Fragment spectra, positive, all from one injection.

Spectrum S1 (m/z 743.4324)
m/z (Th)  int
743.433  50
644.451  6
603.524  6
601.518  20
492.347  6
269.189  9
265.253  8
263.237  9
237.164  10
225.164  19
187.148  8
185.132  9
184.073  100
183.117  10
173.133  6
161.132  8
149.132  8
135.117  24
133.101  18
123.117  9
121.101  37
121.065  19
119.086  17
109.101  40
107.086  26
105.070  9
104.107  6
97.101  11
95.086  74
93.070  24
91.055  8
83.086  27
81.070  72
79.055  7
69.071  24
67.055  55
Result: Fragments with one fitting formula: 173.133 C13H17+, 161.132 C12H17+, 149.132 C11H17+, 135.117 C10H15+, 133.101 C10H13+, 123.117 C9H15+, 121.065 C8H9O+, 119.086 C9H11+, 109.101 C8H13+, 107.086 C8H11+, 105.070 C8H9+, 104.107 C5H14NO+, 97.101 C7H13+, 95.086 C7H11+. Formula: undetermined. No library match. tR 52.5 min.

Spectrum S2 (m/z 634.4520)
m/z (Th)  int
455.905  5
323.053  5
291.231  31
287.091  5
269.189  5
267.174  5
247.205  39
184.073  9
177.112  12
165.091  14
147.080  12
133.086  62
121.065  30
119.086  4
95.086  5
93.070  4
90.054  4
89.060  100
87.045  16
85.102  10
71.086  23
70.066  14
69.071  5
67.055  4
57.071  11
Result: Fragments with one fitting formula: 165.091 C10H13O2+, 133.086 C6H13O3+, 121.065 C8H9O+. Commonly read as 133.086 (polyethylene glycol unit), though other structures fit. Formula: undetermined. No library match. tR 52.6 min.

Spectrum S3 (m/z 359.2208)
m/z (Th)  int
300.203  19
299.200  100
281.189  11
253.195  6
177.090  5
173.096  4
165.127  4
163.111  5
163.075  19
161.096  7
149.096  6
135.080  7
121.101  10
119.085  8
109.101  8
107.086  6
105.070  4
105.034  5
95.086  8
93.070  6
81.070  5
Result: Fragments with one fitting formula: 163.111 C11H15O+, 149.096 C10H13O+, 135.080 C9H11O+, 119.085 C9H11+, 109.101 C8H13+, 107.086 C8H11+, 95.086 C7H11+, 93.070 C7H9+. Formula: undetermined. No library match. tR 52.5 min.

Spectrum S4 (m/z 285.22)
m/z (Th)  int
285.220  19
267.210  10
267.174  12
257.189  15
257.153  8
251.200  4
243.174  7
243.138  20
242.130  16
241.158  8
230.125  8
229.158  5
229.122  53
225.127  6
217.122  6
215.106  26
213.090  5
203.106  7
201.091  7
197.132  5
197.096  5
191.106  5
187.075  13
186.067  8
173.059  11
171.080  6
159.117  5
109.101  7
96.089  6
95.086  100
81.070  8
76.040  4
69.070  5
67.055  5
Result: Fragments with one fitting formula: 109.101 C8H13+, 95.086 C7H11+. Formula: undetermined. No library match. tR 52.5 min.

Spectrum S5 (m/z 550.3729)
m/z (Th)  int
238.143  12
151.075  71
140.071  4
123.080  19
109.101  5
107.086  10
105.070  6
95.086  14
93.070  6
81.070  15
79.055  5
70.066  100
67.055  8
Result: Fragments with one fitting formula: 123.080 C8H11O+, 107.086 C8H11+, 105.070 C8H9+, 95.086 C7H11+, 93.070 C7H9+. Formula: undetermined. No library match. tR 52.6 min.

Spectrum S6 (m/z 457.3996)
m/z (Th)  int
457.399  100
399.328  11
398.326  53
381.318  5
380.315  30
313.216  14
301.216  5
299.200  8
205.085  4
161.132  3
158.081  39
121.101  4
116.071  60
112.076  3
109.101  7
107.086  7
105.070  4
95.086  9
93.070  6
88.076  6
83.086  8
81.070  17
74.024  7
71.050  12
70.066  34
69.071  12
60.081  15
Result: Fragments with one fitting formula: 161.132 C12H17+, 158.081 C7H12NO3+, 116.071 C5H10NO2+, 112.076 C6H10NO+, 109.101 C8H13+, 107.086 C8H11+, 105.070 C8H9+, 93.070 C7H9+, 88.076 C4H10NO+. Formula: undetermined. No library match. tR 52.6 min.

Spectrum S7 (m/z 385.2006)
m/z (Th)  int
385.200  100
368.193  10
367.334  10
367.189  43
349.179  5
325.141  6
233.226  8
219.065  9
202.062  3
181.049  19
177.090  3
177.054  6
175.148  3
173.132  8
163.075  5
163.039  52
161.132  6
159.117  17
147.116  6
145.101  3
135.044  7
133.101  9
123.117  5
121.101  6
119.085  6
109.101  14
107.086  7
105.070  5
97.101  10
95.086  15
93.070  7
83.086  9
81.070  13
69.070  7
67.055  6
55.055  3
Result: Fragments with one fitting formula: 173.132 C13H17+, 161.132 C12H17+, 159.117 C12H15+, 147.116 C11H15+, 145.101 C11H13+, 133.101 C10H13+, 123.117 C9H15+, 119.085 C9H11+, 109.101 C8H13+, 107.086 C8H11+, 105.070 C8H9+, 97.101 C7H13+, 95.086 C7H11+, 93.070 C7H9+. Formula: undetermined. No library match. tR 52.7 min.

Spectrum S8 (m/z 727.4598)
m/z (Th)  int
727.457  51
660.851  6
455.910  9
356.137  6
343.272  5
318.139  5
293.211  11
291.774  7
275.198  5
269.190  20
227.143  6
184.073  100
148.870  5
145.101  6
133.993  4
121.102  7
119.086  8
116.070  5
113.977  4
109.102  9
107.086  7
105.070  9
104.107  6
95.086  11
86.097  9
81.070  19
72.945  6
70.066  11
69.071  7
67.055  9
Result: Fragments with one fitting formula: 145.101 C11H13+, 119.086 C9H11+, 107.086 C8H11+, 105.070 C8H9+, 95.086 C7H11+. Formula: undetermined. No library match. tR 52.6 min.

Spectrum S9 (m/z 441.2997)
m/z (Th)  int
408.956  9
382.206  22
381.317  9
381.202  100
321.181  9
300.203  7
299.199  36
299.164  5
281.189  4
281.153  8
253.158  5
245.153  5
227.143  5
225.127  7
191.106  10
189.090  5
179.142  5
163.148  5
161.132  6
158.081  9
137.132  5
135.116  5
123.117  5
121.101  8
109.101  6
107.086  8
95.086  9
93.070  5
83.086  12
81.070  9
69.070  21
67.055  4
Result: Fragments with one fitting formula: 161.132 C12H17+, 158.081 C7H12NO3+, 137.132 C10H17+, 123.117 C9H15+, 109.101 C8H13+, 107.086 C8H11+, 95.086 C7H11+, 93.070 C7H9+. Formula: undetermined. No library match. tR 52.6 min.

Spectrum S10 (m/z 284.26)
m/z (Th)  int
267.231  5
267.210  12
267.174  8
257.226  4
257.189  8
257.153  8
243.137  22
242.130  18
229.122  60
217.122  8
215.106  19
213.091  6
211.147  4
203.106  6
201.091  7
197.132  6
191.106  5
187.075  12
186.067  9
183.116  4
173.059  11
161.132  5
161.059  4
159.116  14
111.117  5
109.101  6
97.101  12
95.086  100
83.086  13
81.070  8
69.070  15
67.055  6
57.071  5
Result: Fragments with one fitting formula: 109.101 C8H13+, 97.101 C7H13+, 95.086 C7H11+. Formula: undetermined. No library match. tR 52.6 min.

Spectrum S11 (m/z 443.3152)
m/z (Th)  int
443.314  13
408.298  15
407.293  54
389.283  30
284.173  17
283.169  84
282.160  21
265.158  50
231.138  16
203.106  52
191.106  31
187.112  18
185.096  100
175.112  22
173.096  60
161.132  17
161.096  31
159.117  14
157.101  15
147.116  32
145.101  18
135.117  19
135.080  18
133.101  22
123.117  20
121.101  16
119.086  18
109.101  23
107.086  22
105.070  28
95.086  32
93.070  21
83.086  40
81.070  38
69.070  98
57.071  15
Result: Fragments with one fitting formula: 161.132 C12H17+, 159.117 C12H15+, 157.101 C12H13+, 147.116 C11H15+, 145.101 C11H13+, 135.117 C10H15+, 135.080 C9H11O+, 133.101 C10H13+, 123.117 C9H15+, 119.086 C9H11+, 109.101 C8H13+, 107.086 C8H11+, 105.070 C8H9+, 95.086 C7H11+. Formula: undetermined. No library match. tR 52.5 min.

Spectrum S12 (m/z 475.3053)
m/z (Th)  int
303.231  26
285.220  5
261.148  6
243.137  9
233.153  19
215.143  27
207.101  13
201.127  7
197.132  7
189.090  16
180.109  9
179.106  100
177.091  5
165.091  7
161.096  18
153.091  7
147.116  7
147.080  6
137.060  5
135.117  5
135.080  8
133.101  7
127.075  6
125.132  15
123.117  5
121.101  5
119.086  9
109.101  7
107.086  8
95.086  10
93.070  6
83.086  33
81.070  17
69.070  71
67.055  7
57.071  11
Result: Fragments with one fitting formula: 165.091 C10H13O2+, 147.116 C11H15+, 137.060 C8H9O2+, 135.117 C10H15+, 135.080 C9H11O+, 133.101 C10H13+, 127.075 C7H11O2+, 125.132 C9H17+, 119.086 C9H11+, 109.101 C8H13+, 107.086 C8H11+, 95.086 C7H11+, 93.070 C7H9+. Formula: undetermined. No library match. tR 52.5 min.

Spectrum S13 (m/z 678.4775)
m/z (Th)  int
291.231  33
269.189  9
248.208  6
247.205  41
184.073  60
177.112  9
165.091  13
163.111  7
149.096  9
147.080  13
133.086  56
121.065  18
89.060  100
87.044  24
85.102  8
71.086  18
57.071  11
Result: Fragments with one fitting formula: 163.111 C11H15O+, 149.096 C10H13O+, 133.086 C6H13O3+, 121.065 C8H9O+, 89.060 C4H9O2+, 87.044 C4H7O2+, 85.102 C6H13+. Commonly read as 133.086 (polyethylene glycol unit), 89.060 (polyethylene glycol unit), though other structures fit. Formula: undetermined. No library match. tR 52.6 min.

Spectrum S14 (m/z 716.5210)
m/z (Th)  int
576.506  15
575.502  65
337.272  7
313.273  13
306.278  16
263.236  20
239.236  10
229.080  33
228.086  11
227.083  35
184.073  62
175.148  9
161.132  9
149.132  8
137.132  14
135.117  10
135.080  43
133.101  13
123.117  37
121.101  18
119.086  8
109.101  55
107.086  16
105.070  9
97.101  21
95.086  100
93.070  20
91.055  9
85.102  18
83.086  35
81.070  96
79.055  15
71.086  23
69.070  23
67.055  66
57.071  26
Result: Fragments with one fitting formula: 161.132 C12H17+, 149.132 C11H17+, 137.132 C10H17+, 135.117 C10H15+, 135.080 C9H11O+, 133.101 C10H13+, 123.117 C9H15+, 119.086 C9H11+, 109.101 C8H13+, 107.086 C8H11+, 105.070 C8H9+, 97.101 C7H13+, 95.086 C7H11+, 93.070 C7H9+, 91.055 C7H7+. Formula: undetermined. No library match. tR 52.6 min.

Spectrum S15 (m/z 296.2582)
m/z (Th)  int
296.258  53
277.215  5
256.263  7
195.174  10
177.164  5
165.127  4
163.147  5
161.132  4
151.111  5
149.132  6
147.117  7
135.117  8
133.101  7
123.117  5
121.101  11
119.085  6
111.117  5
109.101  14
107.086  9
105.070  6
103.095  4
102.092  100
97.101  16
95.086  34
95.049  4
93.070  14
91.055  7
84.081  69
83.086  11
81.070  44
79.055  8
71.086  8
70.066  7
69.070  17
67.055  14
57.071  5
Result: Fragments with one fitting formula: 149.132 C11H17+, 135.117 C10H15+, 123.117 C9H15+, 111.117 C8H15+, 109.101 C8H13+, 107.086 C8H11+, 102.092 C5H12NO+, 97.101 C7H13+, 95.086 C7H11+, 93.070 C7H9+, 91.055 C7H7+. Formula: undetermined. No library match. tR 52.6 min.

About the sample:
Source: Aspergillus wentii
Mass spectrometer: Q Exactive
Title: FAC-MS A terreus
